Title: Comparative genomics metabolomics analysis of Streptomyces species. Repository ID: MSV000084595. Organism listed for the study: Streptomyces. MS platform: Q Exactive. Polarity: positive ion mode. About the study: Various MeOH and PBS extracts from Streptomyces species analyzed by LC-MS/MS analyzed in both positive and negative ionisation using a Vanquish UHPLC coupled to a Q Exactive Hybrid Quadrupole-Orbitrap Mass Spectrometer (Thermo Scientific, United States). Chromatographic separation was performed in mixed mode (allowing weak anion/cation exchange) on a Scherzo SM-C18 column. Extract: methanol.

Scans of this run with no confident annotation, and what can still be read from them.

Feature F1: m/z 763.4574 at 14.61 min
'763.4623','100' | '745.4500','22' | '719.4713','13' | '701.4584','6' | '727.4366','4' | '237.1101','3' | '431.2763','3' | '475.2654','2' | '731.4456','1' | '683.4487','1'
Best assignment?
Neutral losses: H2O to 745.4500, 2 H2O to 727.4366.

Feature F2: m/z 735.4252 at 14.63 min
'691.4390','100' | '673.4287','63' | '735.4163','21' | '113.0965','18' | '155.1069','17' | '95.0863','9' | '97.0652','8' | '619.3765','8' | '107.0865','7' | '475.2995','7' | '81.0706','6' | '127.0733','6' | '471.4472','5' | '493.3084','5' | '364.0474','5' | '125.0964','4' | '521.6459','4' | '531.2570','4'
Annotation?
Low-mass fragments fit 155.1069 C9H15O2+, 113.0965 C7H13O+, 97.0652 C6H9O+, 95.0863 C7H11+, 81.0706 C6H9+.

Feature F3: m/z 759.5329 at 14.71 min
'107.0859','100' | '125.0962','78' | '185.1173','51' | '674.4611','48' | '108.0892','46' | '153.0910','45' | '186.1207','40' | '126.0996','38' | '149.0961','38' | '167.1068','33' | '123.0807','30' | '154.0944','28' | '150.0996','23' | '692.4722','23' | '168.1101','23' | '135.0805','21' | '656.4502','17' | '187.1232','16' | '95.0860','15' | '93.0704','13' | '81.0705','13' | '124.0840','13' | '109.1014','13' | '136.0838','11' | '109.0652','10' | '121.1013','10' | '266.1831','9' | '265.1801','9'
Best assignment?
Low-mass fragments fit 149.0961 C10H13O+, 135.0805 C9H11O+, 125.0962 C8H13O+, 123.0807 C8H11O+, 121.1013 C9H13+, 109.1014 C8H13+, 109.0652 C7H9O+, 107.0859 C8H11+, 95.0860 C7H11+, 93.0704 C7H9+, 81.0705 C6H9+.

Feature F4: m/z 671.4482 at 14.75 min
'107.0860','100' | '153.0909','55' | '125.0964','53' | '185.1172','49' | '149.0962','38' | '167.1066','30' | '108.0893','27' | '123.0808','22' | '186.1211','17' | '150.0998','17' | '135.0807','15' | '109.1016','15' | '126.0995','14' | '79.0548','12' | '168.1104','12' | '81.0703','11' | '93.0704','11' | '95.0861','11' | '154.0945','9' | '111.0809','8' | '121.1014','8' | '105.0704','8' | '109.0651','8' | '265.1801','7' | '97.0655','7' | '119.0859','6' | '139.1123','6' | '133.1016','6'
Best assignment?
Low-mass fragments fit 149.0962 C10H13O+, 139.1123 C9H15O+, 135.0807 C9H11O+, 133.1016 C10H13+, 125.0964 C8H13O+, 123.0808 C8H11O+, 121.1014 C9H13+, 119.0859 C9H11+, 111.0809 C7H11O+, 109.1016 C8H13+, 109.0651 C7H9O+, 107.0860 C8H11+, 105.0704 C8H9+, 97.0655 C6H9O+, 95.0861 C7H11+, 93.0704 C7H9+, 81.0703 C6H9+, 79.0548 C6H7+. Candidate ion formulas, none certain: C35H63N2O10+ (80% of fragment height).

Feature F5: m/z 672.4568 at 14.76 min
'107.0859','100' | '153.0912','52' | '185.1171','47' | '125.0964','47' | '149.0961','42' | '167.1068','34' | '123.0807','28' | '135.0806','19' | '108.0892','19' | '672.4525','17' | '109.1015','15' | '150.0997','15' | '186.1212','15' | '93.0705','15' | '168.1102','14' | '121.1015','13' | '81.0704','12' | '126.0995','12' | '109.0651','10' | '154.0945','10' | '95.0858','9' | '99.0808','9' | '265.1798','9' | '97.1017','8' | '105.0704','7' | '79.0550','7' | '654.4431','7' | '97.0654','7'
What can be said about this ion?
Low-mass fragments fit 149.0961 C10H13O+, 135.0806 C9H11O+, 125.0964 C8H13O+, 123.0807 C8H11O+, 121.1015 C9H13+, 109.1015 C8H13+, 109.0651 C7H9O+, 107.0859 C8H11+, 105.0704 C8H9+, 99.0808 C6H11O+, 97.1017 C7H13+, 97.0654 C6H9O+, 95.0858 C7H11+, 93.0705 C7H9+, 81.0704 C6H9+, 79.0550 C6H7+. Candidate ion formulas, none certain: C38H62N3O7+ (81% of fragment height).

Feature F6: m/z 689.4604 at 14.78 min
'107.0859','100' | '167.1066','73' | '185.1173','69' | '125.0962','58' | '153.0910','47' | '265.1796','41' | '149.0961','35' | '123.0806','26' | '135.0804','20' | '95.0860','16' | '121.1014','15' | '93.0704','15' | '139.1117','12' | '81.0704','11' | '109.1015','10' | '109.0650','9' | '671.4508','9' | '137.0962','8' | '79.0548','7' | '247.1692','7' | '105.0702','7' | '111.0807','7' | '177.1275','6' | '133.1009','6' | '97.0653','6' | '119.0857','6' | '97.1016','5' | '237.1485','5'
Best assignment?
C40H65O9+; most likely C40H64O9 as [M+H]+. No structure assigned.
Assigned peaks: 671.4508: C40H63O8+; 265.1796: C16H25O3+; 247.1692: C16H23O2+; 237.1485: C14H21O3+; 185.1173: C10H17O3+; 177.1275: C12H17O+; 167.1066: C10H15O2+; 153.0910: C9H13O2+; 149.0961: C10H13O+; 139.1117: C9H15O+; 137.0962: C9H13O+; 135.0804: C9H11O+; 133.1009: C10H13+; 125.0962: C8H13O+; 123.0806: C8H11O+; 121.1014: C9H13+; 119.0857: C9H11+; 111.0807: C7H11O+; 109.1015: C8H13+; 109.0650: C7H9O+; 107.0859: C8H11+; 105.0702: C8H9+; 97.1016: C7H13+; 97.0653: C6H9O+; 95.0860: C7H11+; 93.0704: C7H9+; 81.0704: C6H9+; 79.0548: C6H7+

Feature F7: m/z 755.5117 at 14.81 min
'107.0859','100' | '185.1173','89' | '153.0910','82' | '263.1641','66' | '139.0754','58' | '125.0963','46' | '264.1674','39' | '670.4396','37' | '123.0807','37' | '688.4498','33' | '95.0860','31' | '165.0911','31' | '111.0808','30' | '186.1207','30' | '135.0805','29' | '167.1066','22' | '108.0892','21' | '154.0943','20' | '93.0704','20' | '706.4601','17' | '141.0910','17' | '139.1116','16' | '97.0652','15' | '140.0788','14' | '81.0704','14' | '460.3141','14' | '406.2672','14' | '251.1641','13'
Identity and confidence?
C41H72NO11+; most likely C41H68O11 as [M+NH4]+. No structure assigned. What was isolated is the M+1 isotope of that ion.

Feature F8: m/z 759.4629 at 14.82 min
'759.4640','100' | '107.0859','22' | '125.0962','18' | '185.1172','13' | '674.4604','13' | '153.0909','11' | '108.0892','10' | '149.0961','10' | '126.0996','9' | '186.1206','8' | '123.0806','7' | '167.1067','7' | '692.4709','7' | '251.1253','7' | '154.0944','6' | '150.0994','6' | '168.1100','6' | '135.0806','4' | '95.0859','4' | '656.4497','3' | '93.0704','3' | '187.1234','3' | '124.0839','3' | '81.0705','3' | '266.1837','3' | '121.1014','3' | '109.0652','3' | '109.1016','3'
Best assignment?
C41H68NaO11+; most likely C41H68O11 as [M+Na]+. No structure assigned. Another ion of the same compound would help confirm this.
Assigned peaks: 759.4640: precursor; 674.4604: C36H66O11+•; 251.1253: C12H20NaO4+; 185.1172: C10H17O3+; 167.1067: C10H15O2+; 153.0909: C9H13O2+; 149.0961: C10H13O+; 135.0806: C9H11O+; 125.0962: C8H13O+; 123.0806: C8H11O+; 121.1014: C9H13+; 109.1016: C8H13+; 109.0652: C7H9O+; 107.0859: C8H11+; 95.0859: C7H11+; 93.0704: C7H9+; 81.0705: C6H9+

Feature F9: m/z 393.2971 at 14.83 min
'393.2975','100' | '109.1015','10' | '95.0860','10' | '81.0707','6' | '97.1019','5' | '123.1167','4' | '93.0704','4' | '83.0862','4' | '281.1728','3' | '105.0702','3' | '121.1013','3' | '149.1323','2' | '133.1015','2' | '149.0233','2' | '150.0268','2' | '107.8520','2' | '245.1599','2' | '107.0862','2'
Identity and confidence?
[M+Na]+ of C22H42O4; best candidate, uncertain: Di(2-ethylhexyl) adipate, CCCCC(CC)COC(=O)CCCCC(=O)OCC(CC)CCCC. Another ion of the same compound would help confirm this.
Assigned peaks: 393.2975: precursor; 281.1728: C14H26NaO4+; 149.1323: C11H17+; 133.1015: C10H13+; 123.1167: C9H15+; 121.1013: C9H13+; 109.1015: C8H13+; 107.0862: C8H11+; 105.0702: C8H9+; 97.1019: C7H13+; 95.0860: C7H11+; 93.0704: C7H9+; 83.0862: C6H11+; 81.0707: C6H9+

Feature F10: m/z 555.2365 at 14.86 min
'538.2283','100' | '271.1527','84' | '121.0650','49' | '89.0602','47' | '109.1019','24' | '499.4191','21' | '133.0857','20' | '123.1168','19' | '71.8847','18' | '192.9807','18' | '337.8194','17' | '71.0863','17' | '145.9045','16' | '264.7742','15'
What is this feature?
Tentative composition C33H32N4NaO3+. Another ion of the same compound would help confirm this.
Assigned peaks: 271.1527: C13H20N4NaO+; 123.1168: C9H15+; 121.0650: C8H9O+; 109.1019: C8H13+; 71.0863: C5H11+

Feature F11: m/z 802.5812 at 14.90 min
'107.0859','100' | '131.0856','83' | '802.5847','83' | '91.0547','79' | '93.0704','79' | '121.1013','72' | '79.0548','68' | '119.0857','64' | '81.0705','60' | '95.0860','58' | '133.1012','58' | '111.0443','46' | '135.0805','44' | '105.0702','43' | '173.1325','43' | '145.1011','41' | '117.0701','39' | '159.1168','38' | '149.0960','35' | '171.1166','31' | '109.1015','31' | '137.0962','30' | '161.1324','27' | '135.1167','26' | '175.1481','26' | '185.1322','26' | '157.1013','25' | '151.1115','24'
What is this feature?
Low-mass fragments fit 173.1325 C13H17+, 171.1166 C13H15+, 161.1324 C12H17+, 159.1168 C12H15+, 157.1013 C12H13+, 149.0960 C10H13O+, 145.1011 C11H13+, 137.0962 C9H13O+, 135.1167 C10H15+, 135.0805 C9H11O+, 133.1012 C10H13+, 131.0856 C10H11+, 121.1013 C9H13+, 119.0857 C9H11+, 117.0701 C9H9+, 111.0443 C6H7O2+, 109.1015 C8H13+, 107.0859 C8H11+, 105.0702 C8H9+, 95.0860 C7H11+, 93.0704 C7H9+, 91.0547 C7H7+, 81.0705 C6H9+, 79.0548 C6H7+.

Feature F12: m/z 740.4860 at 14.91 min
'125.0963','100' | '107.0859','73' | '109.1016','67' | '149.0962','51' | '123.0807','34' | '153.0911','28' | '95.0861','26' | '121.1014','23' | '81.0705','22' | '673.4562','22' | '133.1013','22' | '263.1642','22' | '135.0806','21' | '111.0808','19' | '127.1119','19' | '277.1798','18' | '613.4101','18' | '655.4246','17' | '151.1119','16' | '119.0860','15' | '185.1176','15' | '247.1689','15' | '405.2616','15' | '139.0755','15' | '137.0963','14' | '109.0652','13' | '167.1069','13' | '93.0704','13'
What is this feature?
Candidate ion formulas, none certain: C40H71NO9P+ (96% of fragment height). Top candidate: [M+H]+ of C40H70NO9P. If C40H71NO9P+: assigned ions: 277.1798 C17H25O3+, 263.1642 C16H23O3+, 247.1689 C16H23O2+, 185.1176 C10H17O3+, 167.1069 C10H15O2+, 153.0911 C9H13O2+, 151.1119 C10H15O+, 149.0962 C10H13O+, 139.0755 C8H11O2+, 137.0963 C9H13O+, 135.0806 C9H11O+, 133.1013 C10H13+, 127.1119 C8H15O+, 125.0963 C8H13O+, 123.0807 C8H11O+, 121.1014 C9H13+, 119.0860 C9H11+, 111.0808 C7H11O+, 109.1016 C8H13+, 109.0652 C7H9O+, 107.0859 C8H11+, 95.0861 C7H11+, 93.0704 C7H9+, 81.0705 C6H9+.

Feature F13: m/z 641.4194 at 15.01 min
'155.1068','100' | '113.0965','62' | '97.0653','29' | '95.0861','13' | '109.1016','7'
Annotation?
[M+H]+ of C42H56O5; best candidate, uncertain: Crassostreaxanthin A acetate, CC(=O)CC1CC(C)C(C)(CC(=O)C(C)=CC=CC(C)=CC=CC=C(C)C=CC=C(C)C#CC2=C(C)CC(OC(C)=O)CC2(C)C)O1.
Ranked candidates for C42H56O5 [M+H]+: Crassostreaxanthin A acetate, CC(=O)CC1CC(C)C(C)(CC(=O)C(C)=CC=CC(C)=CC=CC=C(C)C=CC=C(C)C#CC2=C(C)CC(OC(C)=O)CC2(C)C)O1, p=0.51; none of these, p=0.49
Assigned peaks: 155.1068: C9H15O2+; 113.0965: C7H13O+; 109.1016: C8H13+; 97.0653: C6H9O+; 95.0861: C7H11+

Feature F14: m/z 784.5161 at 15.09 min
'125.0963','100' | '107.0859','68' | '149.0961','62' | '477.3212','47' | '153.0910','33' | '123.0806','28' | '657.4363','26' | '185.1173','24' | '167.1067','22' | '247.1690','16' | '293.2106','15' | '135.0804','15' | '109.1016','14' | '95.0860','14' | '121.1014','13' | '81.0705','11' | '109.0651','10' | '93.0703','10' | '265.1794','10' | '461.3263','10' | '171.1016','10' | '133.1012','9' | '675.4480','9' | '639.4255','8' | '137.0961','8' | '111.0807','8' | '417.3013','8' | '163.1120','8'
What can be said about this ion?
Low-mass fragments fit 171.1016 C9H15O3+, 163.1120 C11H15O+, 149.0961 C10H13O+, 137.0961 C9H13O+, 135.0804 C9H11O+, 133.1012 C10H13+, 125.0963 C8H13O+, 123.0806 C8H11O+, 121.1014 C9H13+, 111.0807 C7H11O+, 109.1016 C8H13+, 109.0651 C7H9O+, 107.0859 C8H11+, 95.0860 C7H11+, 93.0703 C7H9+, 81.0705 C6H9+.

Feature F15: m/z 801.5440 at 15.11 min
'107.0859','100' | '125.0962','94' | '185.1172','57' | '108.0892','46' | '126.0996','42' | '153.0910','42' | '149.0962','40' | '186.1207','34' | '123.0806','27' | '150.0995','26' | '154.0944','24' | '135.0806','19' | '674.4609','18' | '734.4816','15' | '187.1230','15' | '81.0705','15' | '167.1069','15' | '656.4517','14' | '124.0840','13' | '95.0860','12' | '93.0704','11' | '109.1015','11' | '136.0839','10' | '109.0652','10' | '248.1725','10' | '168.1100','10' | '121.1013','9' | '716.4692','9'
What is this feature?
Tentative composition C42H77N2O12+. Another ion of the same compound would help confirm this.
Assigned peaks: 674.4609: C36H66O11+•; 656.4517: C39H62NO7+; 185.1172: C10H17O3+; 167.1069: C10H15O2+; 153.0910: C9H13O2+; 149.0962: C10H13O+; 135.0806: C9H11O+; 125.0962: C8H13O+; 123.0806: C8H11O+; 121.1013: C9H13+; 109.1015: C8H13+; 109.0652: C7H9O+; 107.0859: C8H11+; 95.0860: C7H11+; 93.0704: C7H9+; 81.0705: C6H9+

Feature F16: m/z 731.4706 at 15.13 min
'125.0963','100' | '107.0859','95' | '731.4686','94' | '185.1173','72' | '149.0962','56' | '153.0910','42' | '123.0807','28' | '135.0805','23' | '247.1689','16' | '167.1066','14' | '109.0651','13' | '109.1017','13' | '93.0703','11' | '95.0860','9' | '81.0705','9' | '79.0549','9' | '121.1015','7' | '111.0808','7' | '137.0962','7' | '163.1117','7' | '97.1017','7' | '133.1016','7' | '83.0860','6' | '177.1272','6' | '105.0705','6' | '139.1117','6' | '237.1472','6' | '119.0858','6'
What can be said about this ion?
Low-mass fragments fit 163.1117 C11H15O+, 149.0962 C10H13O+, 139.1117 C9H15O+, 137.0962 C9H13O+, 135.0805 C9H11O+, 133.1016 C10H13+, 125.0963 C8H13O+, 123.0807 C8H11O+, 121.1015 C9H13+, 119.0858 C9H11+, 111.0808 C7H11O+, 109.1017 C8H13+, 109.0651 C7H9O+, 107.0859 C8H11+, 105.0705 C8H9+, 97.1017 C7H13+, 95.0860 C7H11+, 93.0703 C7H9+, 83.0860 C6H11+, 81.0705 C6H9+, 79.0549 C6H7+. Candidate ion formulas, none certain: C35H72O13P+ (100% of fragment height); C40H68NaO10+ (100% of fragment height); C42H67O10+ (100% of fragment height).

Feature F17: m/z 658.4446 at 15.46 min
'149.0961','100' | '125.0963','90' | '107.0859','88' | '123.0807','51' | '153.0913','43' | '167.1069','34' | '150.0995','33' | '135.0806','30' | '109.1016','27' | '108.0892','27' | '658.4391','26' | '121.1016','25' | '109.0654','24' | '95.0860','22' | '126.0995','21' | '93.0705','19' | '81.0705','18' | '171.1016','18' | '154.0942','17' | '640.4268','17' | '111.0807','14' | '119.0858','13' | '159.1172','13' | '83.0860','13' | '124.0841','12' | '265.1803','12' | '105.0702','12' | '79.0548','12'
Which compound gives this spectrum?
Candidate ion formulas, none certain: C35H65NO8P+ (79% of fragment height). Top candidate: [M+H]+ of C35H64NO8P. If C35H65NO8P+: fragment formulas: 265.1803 C16H25O3+, 171.1016 C9H15O3+, 167.1069 C10H15O2+, 159.1172 C12H15+, 153.0913 C9H13O2+, 149.0961 C10H13O+, 135.0806 C9H11O+, 125.0963 C8H13O+, 123.0807 C8H11O+, 121.1016 C9H13+, 119.0858 C9H11+, 111.0807 C7H11O+, 109.1016 C8H13+, 109.0654 C7H9O+, 107.0859 C8H11+, 105.0702 C8H9+, 95.0860 C7H11+, 93.0705 C7H9+, 83.0860 C6H11+, 81.0705 C6H9+, 79.0548 C6H7+.

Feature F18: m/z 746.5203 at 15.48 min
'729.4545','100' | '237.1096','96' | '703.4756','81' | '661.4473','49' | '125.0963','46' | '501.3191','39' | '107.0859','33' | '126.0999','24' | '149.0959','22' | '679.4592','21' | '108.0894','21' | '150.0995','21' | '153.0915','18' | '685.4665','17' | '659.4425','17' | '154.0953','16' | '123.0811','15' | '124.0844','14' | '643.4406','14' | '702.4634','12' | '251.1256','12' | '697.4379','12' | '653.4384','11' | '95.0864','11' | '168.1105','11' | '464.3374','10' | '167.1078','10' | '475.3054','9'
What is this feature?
Low-mass fragments fit 153.0915 C9H13O2+, 149.0959 C10H13O+, 125.0963 C8H13O+, 123.0811 C8H11O+, 107.0859 C8H11+.

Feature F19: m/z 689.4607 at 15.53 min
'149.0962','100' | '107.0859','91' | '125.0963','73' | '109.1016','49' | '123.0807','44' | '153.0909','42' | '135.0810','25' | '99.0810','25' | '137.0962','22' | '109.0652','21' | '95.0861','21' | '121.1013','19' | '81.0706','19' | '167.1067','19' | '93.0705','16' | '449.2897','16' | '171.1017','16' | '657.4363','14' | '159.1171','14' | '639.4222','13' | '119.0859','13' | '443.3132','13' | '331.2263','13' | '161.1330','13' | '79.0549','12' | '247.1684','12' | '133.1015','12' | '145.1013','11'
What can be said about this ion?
The ion is C40H65O9+.
Ranked candidates: Nigericin, COC1CC(CC2CCC(C)C(C(C)C(=O)O)O2)OC2(OC(C)(C3CCC(C)(C4OC(C5OC(O)(CO)C(C)CC5C)CC4C)O3)CC2C)C1C as [M+H-2H2O]+, p=0.29; COC1CC(CC2CCC(C)C(C(C)C(=O)O)O2)OC2(OC(C)(C3CCC(C)(C4OC(C5OC(C=O)C(C)CC5C)CC4C)O3)CC2C)C1C as [M+H-H2O]+, p=0.05; none of these, p=0.66
Assigned peaks: 657.4363: C39H61O8+; 449.2897: C26H41O6+; 331.2263: C21H31O3+; 171.1017: C9H15O3+; 167.1067: C10H15O2+; 161.1330: C12H17+; 159.1171: C12H15+; 153.0909: C9H13O2+; 149.0962: C10H13O+; 145.1013: C11H13+; 137.0962: C9H13O+; 135.0810: C9H11O+; 133.1015: C10H13+; 125.0963: C8H13O+; 123.0807: C8H11O+; 121.1013: C9H13+; 119.0859: C9H11+; 109.1016: C8H13+; 109.0652: C7H9O+; 107.0859: C8H11+; 99.0810: C6H11O+; 95.0861: C7H11+; 93.0705: C7H9+; 81.0706: C6H9+; 79.0549: C6H7+
